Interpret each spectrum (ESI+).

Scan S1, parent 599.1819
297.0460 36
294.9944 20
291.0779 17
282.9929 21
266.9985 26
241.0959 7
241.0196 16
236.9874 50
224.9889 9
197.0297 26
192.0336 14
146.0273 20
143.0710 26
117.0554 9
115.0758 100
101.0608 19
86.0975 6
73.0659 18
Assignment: Fragments with one fitting formula: 117.0554 C5H9O3+, 101.0608 C5H9O2+, 86.0975 C5H12N+, 73.0659 C4H9O+. RT 195 s.

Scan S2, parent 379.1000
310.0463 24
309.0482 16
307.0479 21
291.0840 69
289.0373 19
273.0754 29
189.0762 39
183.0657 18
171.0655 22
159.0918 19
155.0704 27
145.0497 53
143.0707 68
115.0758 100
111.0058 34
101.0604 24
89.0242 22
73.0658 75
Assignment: Fragments with one fitting formula: 159.0918 C10H11N2+, 101.0604 C5H9O2+, 89.0242 C3H5O3+, 73.0658 C4H9O+. Commonly read as 159.0918 (tryptophan immonium), though other structures fit. RT 194 s.

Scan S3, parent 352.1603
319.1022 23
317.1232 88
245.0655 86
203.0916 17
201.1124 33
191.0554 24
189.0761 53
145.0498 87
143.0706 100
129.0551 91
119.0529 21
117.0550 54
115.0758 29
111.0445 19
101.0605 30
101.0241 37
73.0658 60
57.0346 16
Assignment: Mass differences fit H2O + NH3 to 317.1232. Fragments with one fitting formula: 117.0550 C5H9O3+, 101.0605 C5H9O2+, 101.0241 C4H5O3+, 73.0658 C4H9O+, 57.0346 C3H5O+. RT 194 s.

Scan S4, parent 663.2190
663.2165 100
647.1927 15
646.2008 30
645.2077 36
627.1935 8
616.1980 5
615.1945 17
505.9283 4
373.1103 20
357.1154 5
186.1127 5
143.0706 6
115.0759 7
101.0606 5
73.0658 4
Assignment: Fragments with one fitting formula: 101.0606 C5H9O2+, 73.0658 C4H9O+. RT 195 s.

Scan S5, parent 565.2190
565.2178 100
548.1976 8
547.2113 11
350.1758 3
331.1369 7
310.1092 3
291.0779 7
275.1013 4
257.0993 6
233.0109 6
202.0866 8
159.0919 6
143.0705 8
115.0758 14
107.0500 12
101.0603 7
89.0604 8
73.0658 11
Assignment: Mass differences fit H2O to 547.2113. Fragments with one fitting formula: 159.0919 C10H11N2+, 107.0500 C7H7O+, 89.0604 C4H9O2+, 73.0658 C4H9O+. Commonly read as 159.0919 (tryptophan immonium), 89.0604 (polyethylene glycol unit), though other structures fit. RT 196 s.

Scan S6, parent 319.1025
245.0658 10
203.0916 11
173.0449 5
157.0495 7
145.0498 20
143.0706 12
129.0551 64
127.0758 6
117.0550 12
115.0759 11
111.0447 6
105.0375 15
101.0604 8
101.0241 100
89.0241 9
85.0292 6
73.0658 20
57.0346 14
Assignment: Candidate ion formulas, none certain: C13H19O9+, score 0.85. Assuming C13H19O9+: assigned ions: 245.0658 C10H13O7+, 203.0916 C9H15O5+, 173.0449 C7H9O5+, 157.0495 C7H9O4+, 145.0498 C6H9O4+, 129.0551 C6H9O3+, 127.0758 C7H11O2+, 117.0550 C5H9O3+, 115.0759 C6H11O2+, 111.0447 C6H7O2+, 101.0604 C5H9O2+, 101.0241 C4H5O3+, 89.0241 C3H5O3+, 85.0292 C4H5O2+, 73.0658 C4H9O+, 57.0346 C3H5O+. RT 196 s.

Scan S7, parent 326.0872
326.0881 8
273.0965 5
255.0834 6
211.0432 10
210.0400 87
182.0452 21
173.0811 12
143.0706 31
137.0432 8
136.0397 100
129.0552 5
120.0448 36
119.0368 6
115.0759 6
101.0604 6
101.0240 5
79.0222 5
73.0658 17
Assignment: Candidate ion formulas, none certain: C14H16NO8+, score 0.85. Assuming C14H16NO8+: fragment formulas: 210.0400 C9H8NO5+, 182.0452 C8H8NO4+, 173.0811 C8H13O4+, 136.0397 C7H6NO2+, 129.0552 C6H9O3+, 120.0448 C7H6NO+, 115.0759 C6H11O2+, 101.0604 C5H9O2+, 101.0240 C4H5O3+, 73.0658 C4H9O+. RT 198 s.

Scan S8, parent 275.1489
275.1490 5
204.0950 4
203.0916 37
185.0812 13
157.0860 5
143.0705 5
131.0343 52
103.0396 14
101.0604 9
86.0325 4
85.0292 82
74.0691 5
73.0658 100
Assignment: Ion formula probably C13H23O6+. Confidence 0.53. RT 198 s.
Peak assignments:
275.1490 precursor
203.0916 C9H15O5+
185.0812 C9H13O4+
157.0860 C8H13O3+
131.0343 C5H7O4+
103.0396 C4H7O3+
101.0604 C5H9O2+
85.0292 C4H5O2+
73.0658 C4H9O+

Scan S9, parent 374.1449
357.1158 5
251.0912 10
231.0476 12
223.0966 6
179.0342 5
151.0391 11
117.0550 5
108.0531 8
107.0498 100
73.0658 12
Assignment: Candidate ion formulas, none certain: C13H26N3NaO6P+, score 0.17. Fragments with one fitting formula: 73.0658 C4H9O+. RT 197 s.

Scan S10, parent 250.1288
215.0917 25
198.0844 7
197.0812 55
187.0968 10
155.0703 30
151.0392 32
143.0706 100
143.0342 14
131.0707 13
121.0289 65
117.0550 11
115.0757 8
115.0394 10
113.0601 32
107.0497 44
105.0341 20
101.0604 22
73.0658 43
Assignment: Ion formula probably C10H20NO6+. A better scan would help confirm this. Confidence 0.70. RT 199 s.
Peak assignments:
215.0917 C10H15O5+
197.0812 C10H13O4+
187.0968 C9H15O4+
155.0703 C8H11O3+
151.0392 C8H7O3+
131.0707 C6H11O3+
121.0289 C7H5O2+
117.0550 C5H9O3+
115.0757 C6H11O2+
115.0394 C5H7O3+
113.0601 C6H9O2+
107.0497 C7H7O+
105.0341 C7H5O+
101.0604 C5H9O2+
73.0658 C4H9O+

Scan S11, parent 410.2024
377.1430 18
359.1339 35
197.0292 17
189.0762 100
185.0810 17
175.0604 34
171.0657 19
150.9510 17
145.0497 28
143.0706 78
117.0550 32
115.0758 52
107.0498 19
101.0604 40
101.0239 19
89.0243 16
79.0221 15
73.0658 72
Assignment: Fragments with one fitting formula: 117.0550 C5H9O3+, 107.0498 C7H7O+, 101.0604 C5H9O2+, 101.0239 C4H5O3+, 89.0243 C3H5O3+, 73.0658 C4H9O+. RT 195 s.

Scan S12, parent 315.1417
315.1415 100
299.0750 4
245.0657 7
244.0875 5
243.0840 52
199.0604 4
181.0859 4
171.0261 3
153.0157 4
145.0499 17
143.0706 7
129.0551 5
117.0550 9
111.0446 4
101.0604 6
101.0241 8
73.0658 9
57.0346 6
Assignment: Candidate ion formulas, none certain: C13H24NaO7+, score 0.09. Fragments with one fitting formula: 117.0550 C5H9O3+, 101.0604 C5H9O2+, 101.0241 C4H5O3+, 73.0658 C4H9O+, 57.0346 C3H5O+. RT 196 s.

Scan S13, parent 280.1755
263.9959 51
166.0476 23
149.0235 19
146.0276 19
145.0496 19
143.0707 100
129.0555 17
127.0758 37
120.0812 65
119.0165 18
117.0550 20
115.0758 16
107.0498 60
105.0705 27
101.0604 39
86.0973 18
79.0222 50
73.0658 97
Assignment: Ion formula probably C12H26NO6+. A better scan would help confirm this. Confidence 0.87. RT 199 s.
Peak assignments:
145.0496 C6H9O4+
129.0555 C6H9O3+
127.0758 C7H11O2+
117.0550 C5H9O3+
115.0758 C6H11O2+
107.0498 C7H7O+
105.0705 C8H9+
101.0604 C5H9O2+
73.0658 C4H9O+

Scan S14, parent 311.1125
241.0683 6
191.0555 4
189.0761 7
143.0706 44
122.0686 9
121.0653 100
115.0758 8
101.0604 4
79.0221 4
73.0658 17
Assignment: Ion formula probably C15H19O7+. Confidence 0.65. RT 194 s.
Peak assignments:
191.0555 C7H11O6+
189.0761 C8H13O5+
121.0653 C8H9O+
115.0758 C6H11O2+
101.0604 C5H9O2+
73.0658 C4H9O+

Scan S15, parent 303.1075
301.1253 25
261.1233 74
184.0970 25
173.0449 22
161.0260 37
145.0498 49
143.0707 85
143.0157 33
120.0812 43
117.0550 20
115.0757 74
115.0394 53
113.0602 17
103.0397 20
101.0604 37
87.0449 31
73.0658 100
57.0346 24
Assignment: Fragments with one fitting formula: 120.0812 C8H10N+, 117.0550 C5H9O3+, 115.0394 C5H7O3+, 103.0397 C4H7O3+, 101.0604 C5H9O2+, 87.0449 C4H7O2+, 73.0658 C4H9O+, 57.0346 C3H5O+. Commonly read as 120.0812 (phenylalanine immonium), though other structures fit. RT 195 s.

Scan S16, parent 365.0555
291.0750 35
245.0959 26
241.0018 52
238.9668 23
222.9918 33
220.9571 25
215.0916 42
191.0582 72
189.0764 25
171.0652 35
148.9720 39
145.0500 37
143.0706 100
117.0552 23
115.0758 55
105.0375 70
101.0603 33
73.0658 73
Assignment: Fragments with one fitting formula: 117.0552 C5H9O3+, 73.0658 C4H9O+. RT 195 s.

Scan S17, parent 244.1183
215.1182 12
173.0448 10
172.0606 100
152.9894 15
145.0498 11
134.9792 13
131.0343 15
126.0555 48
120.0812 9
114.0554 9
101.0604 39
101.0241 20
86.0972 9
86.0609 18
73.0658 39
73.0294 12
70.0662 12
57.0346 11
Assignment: Ion formula probably C11H18NO5+. This ion alone may not settle the call. Confidence 0.74. RT 197 s.
Peak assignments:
173.0448 C7H9O5+
172.0606 C7H10NO4+
145.0498 C6H9O4+
131.0343 C5H7O4+
126.0555 C6H8NO2+
120.0812 C8H10N+
114.0554 C5H8NO2+
101.0604 C5H9O2+
101.0241 C4H5O3+
86.0972 C5H12N+
86.0609 C4H8NO+
73.0658 C4H9O+
73.0294 C3H5O2+
70.0662 C4H8N+
57.0346 C3H5O+

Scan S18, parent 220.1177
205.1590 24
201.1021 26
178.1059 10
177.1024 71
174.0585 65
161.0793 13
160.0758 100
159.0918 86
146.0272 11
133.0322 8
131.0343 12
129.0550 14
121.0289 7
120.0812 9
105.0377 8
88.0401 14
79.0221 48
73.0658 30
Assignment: Ion formula probably C9H18NO5+. Some main peaks are unassigned, so the spectrum may be mixed. RT 195 s.

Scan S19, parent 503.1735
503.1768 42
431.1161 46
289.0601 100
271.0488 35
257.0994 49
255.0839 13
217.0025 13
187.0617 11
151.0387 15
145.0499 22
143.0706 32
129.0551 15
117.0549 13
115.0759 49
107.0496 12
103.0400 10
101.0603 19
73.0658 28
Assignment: Fragments with one fitting formula: 117.0549 C5H9O3+, 103.0400 C4H7O3+, 73.0658 C4H9O+. RT 197 s.

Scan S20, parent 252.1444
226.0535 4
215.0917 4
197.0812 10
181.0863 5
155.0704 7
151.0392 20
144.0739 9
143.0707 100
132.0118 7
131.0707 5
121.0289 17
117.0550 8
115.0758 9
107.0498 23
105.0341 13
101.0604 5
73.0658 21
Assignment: C10H22NO6+; most likely C10H18O6 as [M+NH4]+. No structure assigned. Confidence 0.82. RT 199 s.
Candidates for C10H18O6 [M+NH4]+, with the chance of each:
7-(2,3-dihydroxypropoxy)-7-oxoheptanoic acid, O=C(O)CCCCCC(=O)OCC(O)CO (in silico): 0.13
O=C(O)CCCCCC(=O)OC(CO)CO (in silico): 0.04
other: 0.83
Peak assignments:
181.0863 C10H13O3+
155.0704 C8H11O3+
131.0707 C6H11O3+
121.0289 C7H5O2+
117.0550 C5H9O3+
115.0758 C6H11O2+
107.0498 C7H7O+
105.0341 C7H5O+
101.0604 C5H9O2+
73.0658 C4H9O+

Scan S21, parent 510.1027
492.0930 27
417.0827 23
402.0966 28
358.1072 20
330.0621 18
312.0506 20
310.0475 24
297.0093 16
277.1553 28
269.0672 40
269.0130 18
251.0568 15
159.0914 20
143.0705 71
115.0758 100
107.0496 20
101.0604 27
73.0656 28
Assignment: Mass differences fit H2O to 492.0930. Fragments with one fitting formula: 101.0604 C5H9O2+, 73.0656 C4H9O+. RT 195 s.

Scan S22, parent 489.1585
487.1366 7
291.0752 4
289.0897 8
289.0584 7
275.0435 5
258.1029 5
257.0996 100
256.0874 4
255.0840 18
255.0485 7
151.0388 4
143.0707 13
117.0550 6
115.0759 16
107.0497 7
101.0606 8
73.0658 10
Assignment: Fragments with one fitting formula: 117.0550 C5H9O3+, 101.0606 C5H9O2+, 73.0658 C4H9O+. RT 197 s.

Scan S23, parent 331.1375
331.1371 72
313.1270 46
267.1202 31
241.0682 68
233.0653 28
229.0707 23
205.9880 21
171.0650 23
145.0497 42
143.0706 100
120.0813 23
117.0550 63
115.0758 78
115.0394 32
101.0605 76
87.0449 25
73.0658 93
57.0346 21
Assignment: Mass differences fit H2O to 313.1270. Fragments with one fitting formula: 120.0813 C8H10N+, 117.0550 C5H9O3+, 115.0394 C5H7O3+, 101.0605 C5H9O2+, 87.0449 C4H7O2+, 73.0658 C4H9O+, 57.0346 C3H5O+. Commonly read as 120.0813 (phenylalanine immonium), though other structures fit. RT 194 s.

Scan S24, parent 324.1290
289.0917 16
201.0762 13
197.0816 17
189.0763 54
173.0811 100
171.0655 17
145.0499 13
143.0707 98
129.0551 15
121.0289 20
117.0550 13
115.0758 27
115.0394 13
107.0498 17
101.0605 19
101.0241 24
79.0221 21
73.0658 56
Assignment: C12H22NO9+; most likely C12H18O9 as [M+NH4]+. No structure assigned. Confidence 0.82. RT 194 s.
Peak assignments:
289.0917 C12H17O8+
201.0762 C9H13O5+
197.0816 C10H13O4+
189.0763 C8H13O5+
173.0811 C8H13O4+
171.0655 C8H11O4+
145.0499 C6H9O4+
129.0551 C6H9O3+
121.0289 C7H5O2+
117.0550 C5H9O3+
115.0758 C6H11O2+
115.0394 C5H7O3+
107.0498 C7H7O+
101.0605 C5H9O2+
101.0241 C4H5O3+
73.0658 C4H9O+

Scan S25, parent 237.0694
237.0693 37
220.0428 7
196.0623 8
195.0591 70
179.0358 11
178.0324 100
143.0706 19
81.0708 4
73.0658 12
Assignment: C11H13N2O2S+; most likely C11H12N2O2S as [M+H]+. No structure assigned. Confidence 0.82. RT 197 s.
Peak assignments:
237.0693 precursor
220.0428 C11H10NO2S+
195.0591 C9H11N2OS+
178.0324 C9H8NOS+
81.0708 C6H9+
73.0658 C4H9O+

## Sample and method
Source: Fusarium fujikuroi
Acquired on: Q Exactive
Sample metadata: material: culture extract; medium: high-nitrogen ICI medium (60 mM NH4NO3); treatment: conditioned medium of R. solanacearum ΔrmyA mutant (no ralsolamycin)
Dataset: Fusarium
